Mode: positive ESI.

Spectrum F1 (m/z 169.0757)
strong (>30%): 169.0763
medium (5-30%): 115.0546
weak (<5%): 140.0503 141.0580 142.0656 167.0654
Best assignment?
Tentatively Norharman, c1ccc2c(c1)[nH]c1cnccc12 (C11H8N2, [M+H]+). RT = 140 s.
Ranked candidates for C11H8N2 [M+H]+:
- Norharman, c1ccc2c(c1)[nH]c1cnccc12, p=53%
- 5-Carboline, c1ccc2c(c1)[nH]c1ccncc12, p=4%
- other, p=43%
Peaks:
- 169.0763 = C11H9N2+ precursor
- 142.0656 = C10H8N+ loss of HCN
- 115.0546 = C9H7+ loss of C2H2N2

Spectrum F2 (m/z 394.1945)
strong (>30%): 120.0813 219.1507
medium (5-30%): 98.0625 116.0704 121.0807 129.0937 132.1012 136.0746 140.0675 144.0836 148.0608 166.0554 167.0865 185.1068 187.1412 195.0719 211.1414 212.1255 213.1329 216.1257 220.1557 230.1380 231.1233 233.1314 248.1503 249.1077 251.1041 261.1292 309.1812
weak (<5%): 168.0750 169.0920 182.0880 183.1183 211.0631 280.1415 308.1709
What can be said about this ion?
Fragments with one fitting formula: 120.0813 C8H10N+, 116.0704 C5H10NO2+. RT = 99 s

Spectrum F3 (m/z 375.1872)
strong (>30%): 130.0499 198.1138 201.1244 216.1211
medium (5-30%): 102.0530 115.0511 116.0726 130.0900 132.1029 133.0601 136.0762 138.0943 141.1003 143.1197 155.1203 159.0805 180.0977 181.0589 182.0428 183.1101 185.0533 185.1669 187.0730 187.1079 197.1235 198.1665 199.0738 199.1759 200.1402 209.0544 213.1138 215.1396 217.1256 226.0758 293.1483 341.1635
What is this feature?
Fragments with one fitting formula: 136.0762 C8H10NO+, 130.0499 C5H8NO3+. RT = 46 s

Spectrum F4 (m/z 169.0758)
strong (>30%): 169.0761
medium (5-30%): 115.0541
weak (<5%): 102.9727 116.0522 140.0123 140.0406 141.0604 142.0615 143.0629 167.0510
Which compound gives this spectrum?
Tentatively Norharman, c1ccc2c(c1)[nH]c1cnccc12 (C11H8N2, [M+H]+). A better scan would help confirm this. RT = 138 s.
Ranked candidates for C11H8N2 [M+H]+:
- Norharman, c1ccc2c(c1)[nH]c1cnccc12, p=51%
- 5-Carboline, c1ccc2c(c1)[nH]c1ccncc12, p=4%
- other, p=45%
Peaks:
- 169.0761 = C11H9N2+ precursor
- 115.0541 = C9H7+ loss of C2H2N2

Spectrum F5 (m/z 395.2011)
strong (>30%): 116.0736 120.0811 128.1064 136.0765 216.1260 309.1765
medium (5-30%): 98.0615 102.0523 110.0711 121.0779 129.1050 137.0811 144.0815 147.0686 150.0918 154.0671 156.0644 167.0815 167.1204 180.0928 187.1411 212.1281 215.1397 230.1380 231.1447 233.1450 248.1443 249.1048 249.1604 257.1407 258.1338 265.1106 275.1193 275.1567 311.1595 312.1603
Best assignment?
Neutral losses: C6H12O6 to 215.1397. Fragments with one fitting formula: 150.0918 C9H12NO+, 144.0815 C10H10N+, 136.0765 C8H10NO+, 120.0811 C8H10N+. RT = 90 s

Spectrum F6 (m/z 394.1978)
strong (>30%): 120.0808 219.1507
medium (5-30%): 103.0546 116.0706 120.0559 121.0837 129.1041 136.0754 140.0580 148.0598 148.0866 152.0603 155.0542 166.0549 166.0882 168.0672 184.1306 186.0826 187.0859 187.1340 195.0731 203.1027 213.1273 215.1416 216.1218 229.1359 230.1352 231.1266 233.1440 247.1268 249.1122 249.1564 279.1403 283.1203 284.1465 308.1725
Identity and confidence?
Ion formula probably C19H28N3O6+. RT = 101 s.
Peaks:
- 284.1465 = C14H22NO5+
- 249.1122 = C14H17O4+
- 247.1268 = C10H19N2O5+
- 216.1218 = C10H18NO4+
- 215.1416 = C15H19O+
- 213.1273 = C15H17O+
- 203.1027 = C8H15N2O4+
- 187.0859 = C11H11N2O+
- 155.0542 = C4H11O6+
- 148.0866 = C8H10N3+
- 148.0598 = C5H10NO4+
- 136.0754 = C8H10NO+
- 120.0808 = C8H10N+
- 120.0559 = C6H6N3+
- 116.0706 = C5H10NO2+
- 103.0546 = C8H7+

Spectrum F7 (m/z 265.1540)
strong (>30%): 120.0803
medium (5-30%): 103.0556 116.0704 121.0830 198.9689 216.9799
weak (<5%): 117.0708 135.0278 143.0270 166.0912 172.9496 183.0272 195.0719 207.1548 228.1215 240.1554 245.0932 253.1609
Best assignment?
C14H21N2O3+; most likely C14H20N2O3 as [M+H]+. No structure assigned. A better scan would help confirm this. RT = 124 s.
Ranked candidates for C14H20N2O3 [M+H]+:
- 2-(butylcarbamoylamino)-3-phenylpropanoic acid, CCCCNC(=O)NC(Cc1ccccc1)C(=O)O, p=9%
- Phenylalanylvaline, CC(C)C(NC(=O)C(N)Cc1ccccc1)C(=O)O, p=9%
- other, p=82%
Peaks:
- 120.0803 = C8H10N+
- 116.0704 = C5H10NO2+

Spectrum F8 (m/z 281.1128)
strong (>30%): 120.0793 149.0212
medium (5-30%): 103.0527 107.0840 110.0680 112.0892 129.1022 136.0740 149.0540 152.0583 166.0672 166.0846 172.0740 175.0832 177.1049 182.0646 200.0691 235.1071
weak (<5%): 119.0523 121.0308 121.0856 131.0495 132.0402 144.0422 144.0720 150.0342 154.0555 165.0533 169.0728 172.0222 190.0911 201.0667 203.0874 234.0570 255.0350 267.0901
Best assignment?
[M+H]+ of C13H16N2O5; probably Asp-Phe, NC(CC(=O)O)C(=O)NC(Cc1ccccc1)C(=O)O or a near isomer. Likely class: Carboxylic acids and derivatives. RT = 62 s.
Ranked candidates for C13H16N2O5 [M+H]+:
- Asp-Phe, NC(CC(=O)O)C(=O)NC(Cc1ccccc1)C(=O)O, p=82%
- beta-aspartyl-phenylalanine, NC(CC(=O)NC(Cc1ccccc1)C(=O)O)C(=O)O, p=3%
- other, p=15%
Peaks:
- 235.1071 = C12H15N2O3+ loss of CH2O2
- 201.0667 = C11H9N2O2+ loss of C2H8O3
- 200.0691 = C12H10NO2+ loss of CH7NO3
- 172.0740 = C11H10NO+
- 172.0222 = C6H6NO5+
- 166.0846 = C9H12NO2+
- 149.0540 = C4H9N2O4+
- 136.0740 = C8H10NO+
- 131.0495 = C9H7O+
- 129.1022 = C6H13N2O+
- 120.0793 = C8H10N+
- 107.0840 = C8H11+
- 103.0527 = C8H7+

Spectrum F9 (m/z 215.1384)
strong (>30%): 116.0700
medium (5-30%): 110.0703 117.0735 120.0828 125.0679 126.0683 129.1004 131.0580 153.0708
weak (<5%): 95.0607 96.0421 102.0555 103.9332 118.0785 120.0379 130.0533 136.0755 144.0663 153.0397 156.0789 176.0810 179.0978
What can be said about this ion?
C10H19N2O3+; most likely C10H18N2O3 as [M+H]+. No structure assigned. A better scan would help confirm this. RT = 29 s.
Peaks:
- 136.0755 = C8H10NO+ loss of C2H9NO2
- 116.0700 = C5H10NO2+ loss of C5H9NO
- 102.0555 = C4H8NO2+
- 95.0607 = C5H7N2+

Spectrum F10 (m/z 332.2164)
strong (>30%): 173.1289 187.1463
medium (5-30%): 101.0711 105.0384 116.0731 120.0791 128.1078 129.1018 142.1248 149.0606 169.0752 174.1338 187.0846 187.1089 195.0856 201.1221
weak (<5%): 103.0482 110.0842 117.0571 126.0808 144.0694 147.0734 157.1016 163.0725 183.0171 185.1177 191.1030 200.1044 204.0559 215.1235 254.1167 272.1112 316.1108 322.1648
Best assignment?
C15H30N3O5+; most likely C15H29N3O5 as [M+H]+. No structure assigned. A better scan would help confirm this. RT = 137 s.
Ranked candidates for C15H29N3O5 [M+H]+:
- Thr-Val-Ile, CCC(C)C(NC(=O)C(NC(=O)C(N)C(C)O)C(C)C)C(=O)O, p=15%
- Thr-Val-Leu, CC(C)CC(NC(=O)C(NC(=O)C(N)C(C)O)C(C)C)C(=O)O, p=14%
- other, p=71%
Peaks:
- 201.1221 = C9H17N2O3+
- 187.1463 = C14H19+
- 185.1177 = C10H17O3+
- 173.1289 = C8H17N2O2+
- 169.0752 = C11H9N2+
- 129.1018 = C6H13N2O+
- 120.0791 = C8H10N+
- 101.0711 = C4H9N2O+

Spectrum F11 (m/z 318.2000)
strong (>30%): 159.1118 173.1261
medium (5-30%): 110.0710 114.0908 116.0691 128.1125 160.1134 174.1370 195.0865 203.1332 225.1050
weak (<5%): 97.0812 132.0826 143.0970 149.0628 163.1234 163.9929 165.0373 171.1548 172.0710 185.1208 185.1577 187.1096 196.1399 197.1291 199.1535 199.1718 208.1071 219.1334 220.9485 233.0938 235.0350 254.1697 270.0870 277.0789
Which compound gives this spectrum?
Ion formula probably C14H28N3O5+. Likely class: Carboxylic acids and derivatives. RT = 136 s.
Ranked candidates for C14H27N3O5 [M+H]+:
- Val-Ser-Ile, CCC(C)C(NC(=O)C(CO)NC(=O)C(N)C(C)C)C(=O)O, p=14%
- Ser-Val-Leu, CC(C)CC(NC(=O)C(NC(=O)C(N)CO)C(C)C)C(=O)O, p=5%
- other, p=81%
Peaks:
- 197.1291 = C10H17N2O2+
- 172.0710 = C6H10N3O3+
- 159.1118 = C7H15N2O2+
- 116.0691 = C5H10NO2+
- 114.0908 = C6H12NO+
- 110.0710 = C5H8N3+

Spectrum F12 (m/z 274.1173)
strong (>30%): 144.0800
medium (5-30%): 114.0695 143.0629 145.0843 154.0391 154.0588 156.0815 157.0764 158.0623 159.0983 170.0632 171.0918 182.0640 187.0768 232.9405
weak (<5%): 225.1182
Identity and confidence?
Ion formula probably C14H16N3O3+. RT = 105 s.
Peaks:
- 171.0918 = C11H11N2+
- 157.0764 = C10H9N2+
- 156.0815 = C11H10N+
- 144.0800 = C10H10N+

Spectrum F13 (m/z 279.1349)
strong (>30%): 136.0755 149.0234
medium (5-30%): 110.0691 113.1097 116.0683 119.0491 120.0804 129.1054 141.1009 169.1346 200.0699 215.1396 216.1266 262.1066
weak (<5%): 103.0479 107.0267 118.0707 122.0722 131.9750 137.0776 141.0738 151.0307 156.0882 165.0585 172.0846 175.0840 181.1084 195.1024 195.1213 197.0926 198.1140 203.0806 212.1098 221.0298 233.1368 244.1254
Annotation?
Tentatively tyrosyl-proline, NC(Cc1ccc(O)cc1)C(=O)N1CCCC1C(=O)O or a related isomer (C14H18N2O4, [M+H]+). Likely class: Carboxylic acids and derivatives. A better scan would help confirm this. RT = 41 s.
Ranked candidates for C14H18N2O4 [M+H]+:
- tyrosyl-proline, NC(Cc1ccc(O)cc1)C(=O)N1CCCC1C(=O)O, p=43%
- other, p=57%
Peaks:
- 262.1066 = C14H16NO4+ loss of NH3
- 200.0699 = C12H10NO2+ loss of C2H9NO2
- 197.0926 = C9H13N2O3+ loss of C5H6O
- 149.0234 = C8H5O3+
- 141.1009 = C7H13N2O+
- 136.0755 = C8H10NO+
- 120.0804 = C8H10N+
- 119.0491 = C8H7O+

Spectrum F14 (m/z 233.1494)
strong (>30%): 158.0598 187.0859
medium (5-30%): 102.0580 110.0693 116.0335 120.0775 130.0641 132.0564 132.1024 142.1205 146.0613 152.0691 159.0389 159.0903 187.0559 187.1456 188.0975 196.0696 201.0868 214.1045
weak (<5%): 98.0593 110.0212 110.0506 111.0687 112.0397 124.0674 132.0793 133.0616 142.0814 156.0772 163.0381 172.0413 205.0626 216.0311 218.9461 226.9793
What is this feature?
Fragments with one fitting formula: 132.1024 C6H14NO2+, 116.0335 C4H6NO3+. RT = 31 s

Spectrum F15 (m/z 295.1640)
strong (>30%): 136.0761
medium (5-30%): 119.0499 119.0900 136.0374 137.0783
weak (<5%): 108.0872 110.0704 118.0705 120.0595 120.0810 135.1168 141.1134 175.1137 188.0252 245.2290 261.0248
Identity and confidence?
Tentatively H-Tyr-Ile-OH, CCC(C)C(NC(=O)C(N)Cc1ccc(O)cc1)C(=O)O or a related isomer (C15H22N2O4, [M+H]+). Likely class: Carboxylic acids and derivatives. A better scan would help confirm this. RT = 128 s.
Ranked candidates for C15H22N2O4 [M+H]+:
- H-Tyr-Ile-OH, CCC(C)C(NC(=O)C(N)Cc1ccc(O)cc1)C(=O)O, p=9%
- H-Tyr-Leu-OH, CC(C)CC(NC(=O)C(N)Cc1ccc(O)cc1)C(=O)O, p=6%
- other, p=85%
Peaks:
- 136.0761 = C8H10NO+
- 135.1168 = C10H15+
- 120.0810 = C8H10N+
- 119.0499 = C8H7O+

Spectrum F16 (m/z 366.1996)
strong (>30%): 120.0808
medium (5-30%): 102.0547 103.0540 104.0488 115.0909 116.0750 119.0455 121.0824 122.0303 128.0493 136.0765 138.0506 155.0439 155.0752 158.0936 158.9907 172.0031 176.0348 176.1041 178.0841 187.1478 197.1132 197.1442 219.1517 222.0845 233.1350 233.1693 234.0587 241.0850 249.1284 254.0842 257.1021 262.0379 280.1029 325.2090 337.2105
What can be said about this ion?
Fragments with one fitting formula: 128.0493 C9H6N+, 120.0808 C8H10N+, 104.0488 C7H6N+, 103.0540 C8H7+, 102.0547 C4H8NO2+. RT = 129 s

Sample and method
Source given for the study: animalia
Instrument: maXis
Preparation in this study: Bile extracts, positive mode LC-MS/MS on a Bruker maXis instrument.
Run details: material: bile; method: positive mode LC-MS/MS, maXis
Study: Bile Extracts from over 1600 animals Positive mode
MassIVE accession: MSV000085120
